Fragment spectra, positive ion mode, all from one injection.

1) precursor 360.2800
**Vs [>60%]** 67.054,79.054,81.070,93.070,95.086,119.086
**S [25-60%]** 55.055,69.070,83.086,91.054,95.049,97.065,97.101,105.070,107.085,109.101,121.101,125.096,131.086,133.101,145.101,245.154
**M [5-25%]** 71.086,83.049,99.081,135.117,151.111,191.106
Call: Small ions: 145.101 C11H13+, 135.117 C10H15+, 133.101 C10H13+, 131.086 C10H11+, 121.101 C9H13+, 119.086 C9H11+, 109.101 C8H13+, 107.085 C8H11+, 105.070 C8H9+, 99.081 C6H11O+, 97.101 C7H13+, 97.065 C6H9O+, 95.086 C7H11+, 95.049 C6H7O+, 93.070 C7H9+, 91.054 C7H7+, 83.086 C6H11+, 83.049 C5H7O+, 81.070 C6H9+, 79.054 C6H7+, 71.086 C5H11+, 69.070 C5H9+, 67.054 C5H7+, 55.055 C4H7+. Commonly read as 91.054 (benzyl or tropylium), though other structures fit. Formula: undetermined. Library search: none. Retention time: 365 s.

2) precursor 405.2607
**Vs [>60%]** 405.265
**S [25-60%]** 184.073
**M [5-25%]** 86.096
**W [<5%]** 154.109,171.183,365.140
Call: Small ions: 154.109 C6H12N5+, 86.096 C5H12N+. Formula: undetermined. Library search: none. Retention time: 367 s.

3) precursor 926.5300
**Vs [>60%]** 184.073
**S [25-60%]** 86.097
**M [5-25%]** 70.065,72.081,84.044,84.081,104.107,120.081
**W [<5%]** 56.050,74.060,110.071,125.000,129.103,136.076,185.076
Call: Small ions: 120.081 C8H10N+, 104.107 C5H14NO+, 86.097 C5H12N+, 84.081 C5H10N+, 84.044 C4H6NO+, 72.081 C4H10N+, 70.065 C4H8N+. Commonly read as 70.065 (proline immonium), though other structures fit. Formula: undetermined. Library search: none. Retention time: 370 s.

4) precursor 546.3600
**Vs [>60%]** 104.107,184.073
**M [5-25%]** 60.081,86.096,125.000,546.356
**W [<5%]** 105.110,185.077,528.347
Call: Small ions: 104.107 C5H14NO+, 86.096 C5H12N+, 60.081 C3H10N+. Commonly read as 104.107 (choline), though other structures fit. Formula: undetermined. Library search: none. Retention time: 374 s.

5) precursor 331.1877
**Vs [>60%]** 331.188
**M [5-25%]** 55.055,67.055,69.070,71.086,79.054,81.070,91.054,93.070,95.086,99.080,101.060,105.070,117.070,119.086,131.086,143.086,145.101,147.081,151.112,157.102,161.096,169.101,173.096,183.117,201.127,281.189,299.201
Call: Best ion formula, uncertain: C18H28NaO4+. This scan alone may not settle the call. Retention time: 378 s.
Annotated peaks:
- 55.055: C4H7+
- 67.055: C5H7+
- 69.070: C5H9+
- 71.086: C5H11+
- 79.054: C6H7+
- 81.070: C6H9+
- 91.054: C7H7+
- 93.070: C7H9+
- 95.086: C7H11+
- 99.080: C6H11O+
- 101.060: C5H9O2+
- 105.070: C8H9+
- 117.070: C9H9+
- 119.086: C9H11+
- 131.086: C10H11+
- 143.086: C11H11+
- 145.101: C11H13+
- 147.081: C10H11O+
- 151.112: C10H15O+
- 157.102: C12H13+
- 161.096: C11H13O+
- 169.101: C13H13+
- 173.096: C12H13O+
- 201.127: C14H17O+
- 331.188: C18H28NaO4+ (precursor)

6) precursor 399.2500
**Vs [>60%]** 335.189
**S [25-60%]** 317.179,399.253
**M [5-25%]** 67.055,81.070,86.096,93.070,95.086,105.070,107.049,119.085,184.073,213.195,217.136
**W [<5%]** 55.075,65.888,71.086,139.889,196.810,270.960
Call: The ion is C23H36NaO4+. This ion alone may not settle the call. Some main peaks are unassigned, so the spectrum may be mixed. Retention time: 378 s.

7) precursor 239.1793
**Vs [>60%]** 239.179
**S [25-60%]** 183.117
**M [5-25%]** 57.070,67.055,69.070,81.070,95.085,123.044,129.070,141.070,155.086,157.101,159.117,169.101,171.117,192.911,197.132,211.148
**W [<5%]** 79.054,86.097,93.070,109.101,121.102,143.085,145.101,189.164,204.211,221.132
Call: Neutral losses: C2H4 to 211.148, C3H6 to 197.132, C4H8 to 183.117, C5H8 to 171.117. Small ions: 171.117 C13H15+, 169.101 C13H13+, 159.117 C12H15+, 157.101 C12H13+, 155.086 C12H11+, 145.101 C11H13+, 143.085 C11H11+, 141.070 C11H9+, 129.070 C10H9+, 109.101 C8H13+, 95.085 C7H11+, 93.070 C7H9+, 81.070 C6H9+, 79.054 C6H7+, 69.070 C5H9+, 67.055 C5H7+, 57.070 C4H9+. Formula: undetermined. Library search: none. Retention time: 379 s.

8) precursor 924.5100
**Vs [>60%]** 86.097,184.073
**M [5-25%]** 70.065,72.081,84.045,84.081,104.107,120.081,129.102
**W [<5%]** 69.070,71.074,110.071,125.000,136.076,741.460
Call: Small ions: 129.102 C6H13N2O+, 120.081 C8H10N+, 104.107 C5H14NO+, 86.097 C5H12N+, 84.081 C5H10N+, 84.045 C4H6NO+, 72.081 C4H10N+, 70.065 C4H8N+. Formula: undetermined. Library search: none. Retention time: 379 s.

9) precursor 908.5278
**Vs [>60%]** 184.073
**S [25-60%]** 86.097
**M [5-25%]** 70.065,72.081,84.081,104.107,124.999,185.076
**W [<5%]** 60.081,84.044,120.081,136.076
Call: Small ions: 104.107 C5H14NO+, 86.097 C5H12N+, 84.081 C5H10N+, 72.081 C4H10N+, 70.065 C4H8N+. Formula: undetermined. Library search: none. Retention time: 385 s.

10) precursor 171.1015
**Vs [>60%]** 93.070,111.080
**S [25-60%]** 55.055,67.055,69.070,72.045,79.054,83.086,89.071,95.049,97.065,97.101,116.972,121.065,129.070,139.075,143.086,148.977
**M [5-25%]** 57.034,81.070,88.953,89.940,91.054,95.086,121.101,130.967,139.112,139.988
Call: Ion C9H15O3+, likely [M+H]+ of C9H14O3; structure open. Retention time: 392 s.
Annotated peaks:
- 55.055: C4H7+
- 57.034: C3H5O+
- 67.055: C5H7+
- 69.070: C5H9+
- 79.054: C6H7+
- 81.070: C6H9+
- 83.086: C6H11+
- 91.054: C7H7+
- 93.070: C7H9+
- 95.049: C6H7O+
- 95.086: C7H11+
- 97.065: C6H9O+
- 97.101: C7H13+
- 111.080: C7H11O+
- 121.065: C8H9O+
- 139.075: C8H11O2+

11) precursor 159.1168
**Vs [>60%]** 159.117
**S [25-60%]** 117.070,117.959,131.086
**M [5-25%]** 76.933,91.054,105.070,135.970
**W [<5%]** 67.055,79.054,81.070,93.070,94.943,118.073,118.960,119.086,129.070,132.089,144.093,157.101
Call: The ion is C12H15+. Retention time: 394 s.
Annotated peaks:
- 67.055: C5H7+
- 79.054: C6H7+
- 81.070: C6H9+
- 91.054: C7H7+
- 93.070: C7H9+
- 105.070: C8H9+
- 117.070: C9H9+
- 131.086: C10H11+
- 159.117: C12H15+ (precursor)

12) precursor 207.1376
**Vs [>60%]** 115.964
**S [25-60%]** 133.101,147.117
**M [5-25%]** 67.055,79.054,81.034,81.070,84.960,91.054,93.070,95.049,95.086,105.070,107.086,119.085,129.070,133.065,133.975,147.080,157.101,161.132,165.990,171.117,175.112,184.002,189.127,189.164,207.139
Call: Best ion formula, uncertain: C13H19O2+. Retention time: 394 s.
Annotated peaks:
- 67.055: C5H7+
- 79.054: C6H7+
- 81.034: C5H5O+
- 81.070: C6H9+
- 91.054: C7H7+
- 93.070: C7H9+
- 95.049: C6H7O+
- 95.086: C7H11+
- 105.070: C8H9+
- 107.086: C8H11+
- 119.085: C9H11+
- 129.070: C10H9+
- 133.065: C9H9O+
- 133.101: C10H13+
- 147.080: C10H11O+
- 147.117: C11H15+
- 157.101: C12H13+
- 161.132: C12H17+
- 171.117: C13H15+
- 175.112: C12H15O+
- 189.127: C13H17O+
- 207.139: C13H19O2+ (precursor)

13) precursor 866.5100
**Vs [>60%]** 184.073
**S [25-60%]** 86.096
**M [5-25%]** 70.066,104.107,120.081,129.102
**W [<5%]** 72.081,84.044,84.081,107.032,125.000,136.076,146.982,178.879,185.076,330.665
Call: Small ions: 129.102 C6H13N2O+, 120.081 C8H10N+, 104.107 C5H14NO+, 86.096 C5H12N+, 70.066 C4H8N+. Formula: undetermined. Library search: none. Retention time: 398 s.

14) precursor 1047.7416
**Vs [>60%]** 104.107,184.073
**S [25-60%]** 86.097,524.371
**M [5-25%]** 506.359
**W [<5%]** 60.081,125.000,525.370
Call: Small ions: 104.107 C5H14NO+, 86.097 C5H12N+. Commonly read as 104.107 (choline), though other structures fit. Formula: undetermined. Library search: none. Retention time: 412 s.

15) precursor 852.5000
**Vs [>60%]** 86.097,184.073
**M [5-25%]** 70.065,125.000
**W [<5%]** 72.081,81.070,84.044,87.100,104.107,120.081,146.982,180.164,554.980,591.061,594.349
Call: Small ions: 86.097 C5H12N+, 70.065 C4H8N+. Formula: undetermined. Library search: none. Retention time: 415 s.

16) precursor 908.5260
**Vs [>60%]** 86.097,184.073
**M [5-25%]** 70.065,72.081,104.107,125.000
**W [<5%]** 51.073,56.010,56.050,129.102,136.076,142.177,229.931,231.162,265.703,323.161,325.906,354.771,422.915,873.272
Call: Small ions: 104.107 C5H14NO+, 86.097 C5H12N+, 72.081 C4H10N+, 70.065 C4H8N+. Formula: undetermined. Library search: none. Retention time: 419 s.

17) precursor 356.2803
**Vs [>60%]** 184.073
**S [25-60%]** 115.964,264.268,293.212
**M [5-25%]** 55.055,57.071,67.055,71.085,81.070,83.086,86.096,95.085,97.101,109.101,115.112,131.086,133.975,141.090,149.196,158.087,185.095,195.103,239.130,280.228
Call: Small ions: 131.086 C10H11+, 115.112 C7H15O+, 109.101 C8H13+, 97.101 C7H13+, 95.085 C7H11+, 86.096 C5H12N+, 83.086 C6H11+, 81.070 C6H9+, 71.085 C5H11+, 67.055 C5H7+, 57.071 C4H9+, 55.055 C4H7+. Formula: undetermined. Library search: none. Retention time: 421 s.

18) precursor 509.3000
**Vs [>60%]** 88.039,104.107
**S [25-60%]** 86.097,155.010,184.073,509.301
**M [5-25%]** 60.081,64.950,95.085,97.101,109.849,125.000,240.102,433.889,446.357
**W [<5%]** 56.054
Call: Small ions: 104.107 C5H14NO+, 97.101 C7H13+, 95.085 C7H11+, 88.039 C3H6NO2+, 86.097 C5H12N+, 60.081 C3H10N+. Commonly read as 104.107 (choline), though other structures fit. Formula: undetermined. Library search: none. Retention time: 422 s.

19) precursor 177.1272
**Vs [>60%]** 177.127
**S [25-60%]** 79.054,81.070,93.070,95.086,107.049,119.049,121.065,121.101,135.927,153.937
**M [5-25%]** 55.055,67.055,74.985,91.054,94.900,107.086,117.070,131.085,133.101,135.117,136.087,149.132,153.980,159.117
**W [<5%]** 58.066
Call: The ion is C12H17O+. Retention time: 424 s.
Annotated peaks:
- 55.055: C4H7+
- 67.055: C5H7+
- 79.054: C6H7+
- 81.070: C6H9+
- 91.054: C7H7+
- 93.070: C7H9+
- 95.086: C7H11+
- 107.049: C7H7O+
- 107.086: C8H11+
- 117.070: C9H9+
- 119.049: C8H7O+
- 121.065: C8H9O+
- 121.101: C9H13+
- 131.085: C10H11+
- 133.101: C10H13+
- 135.117: C10H15+
- 149.132: C11H17+
- 159.117: C12H15+
- 177.127: C12H17O+ (precursor)

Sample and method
Organism or sample type: Mus musculus
MS platform: Q Exactive
Study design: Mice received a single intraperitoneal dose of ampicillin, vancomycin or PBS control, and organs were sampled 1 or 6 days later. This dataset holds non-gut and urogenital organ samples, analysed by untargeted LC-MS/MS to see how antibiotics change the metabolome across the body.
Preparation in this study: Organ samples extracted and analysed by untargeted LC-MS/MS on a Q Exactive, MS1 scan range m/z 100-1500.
Sample: sex: female; material: heart
Title: ABX 3D Mouse Plates 22-28
